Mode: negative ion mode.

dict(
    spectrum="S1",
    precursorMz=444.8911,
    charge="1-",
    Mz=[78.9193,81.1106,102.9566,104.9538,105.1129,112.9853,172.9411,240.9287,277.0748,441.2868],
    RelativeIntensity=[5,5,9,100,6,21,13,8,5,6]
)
Likely inorganic or metal-containing ion. (p = 0.80). It comes off at 940 s. Collision energy 30.

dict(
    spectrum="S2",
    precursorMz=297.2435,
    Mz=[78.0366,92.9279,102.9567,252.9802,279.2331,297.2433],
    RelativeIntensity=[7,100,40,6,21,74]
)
Likely inorganic or metal-containing ion. (p = 0.80) The spectrum may be mixed. It comes off at 940 s. Collision energy 30.

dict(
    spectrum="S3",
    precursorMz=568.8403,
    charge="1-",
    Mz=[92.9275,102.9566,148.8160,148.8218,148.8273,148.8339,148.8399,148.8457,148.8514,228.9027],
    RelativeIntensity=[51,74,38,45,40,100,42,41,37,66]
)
Likely inorganic or metal-containing ion. This scan alone may not settle the call. (p = 0.78). It comes off at 939 s. Collision energy 30.

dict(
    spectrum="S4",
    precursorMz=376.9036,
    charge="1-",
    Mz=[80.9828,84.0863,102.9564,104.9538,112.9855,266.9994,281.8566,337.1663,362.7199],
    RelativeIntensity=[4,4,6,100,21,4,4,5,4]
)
Likely inorganic or metal-containing ion. (p = 0.80). It comes off at 939 s. Collision energy 30.

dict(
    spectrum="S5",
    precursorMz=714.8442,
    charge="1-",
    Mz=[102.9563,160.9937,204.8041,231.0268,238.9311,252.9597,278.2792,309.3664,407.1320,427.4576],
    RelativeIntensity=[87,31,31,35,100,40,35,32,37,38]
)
Probably not a sample metabolite as such: salt cluster ion, C10H10O20ClNa10-. This scan alone may not settle the call. (p = 0.76). It comes off at 938 s. Collision energy 30.

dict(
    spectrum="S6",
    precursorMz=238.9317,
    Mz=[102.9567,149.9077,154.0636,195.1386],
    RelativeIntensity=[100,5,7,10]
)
Likely inorganic or metal-containing ion. (p = 0.80). It comes off at 939 s. Collision energy 30.

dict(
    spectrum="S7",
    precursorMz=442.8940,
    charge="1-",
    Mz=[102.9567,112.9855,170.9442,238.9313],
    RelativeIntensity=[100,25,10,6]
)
Likely inorganic or metal-containing ion. (p = 0.80). It comes off at 939 s. Collision energy 30.

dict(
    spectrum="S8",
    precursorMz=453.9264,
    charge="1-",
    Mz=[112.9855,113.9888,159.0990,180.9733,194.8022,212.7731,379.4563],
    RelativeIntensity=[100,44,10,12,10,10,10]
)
Likely inorganic or metal-containing ion. (p = 0.80). It comes off at 940 s. Collision energy 30.

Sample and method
Organism: Helicoverpa armigera
Mass spectrometer: Thermo Fusion Tribrid Orbitrap
Method: negative mode
Medium: artificial diet
Time: mid response (12-24 h)
Treatment: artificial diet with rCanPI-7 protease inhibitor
Material: whole larvae
Sample metadata: sample source: Mid
Project: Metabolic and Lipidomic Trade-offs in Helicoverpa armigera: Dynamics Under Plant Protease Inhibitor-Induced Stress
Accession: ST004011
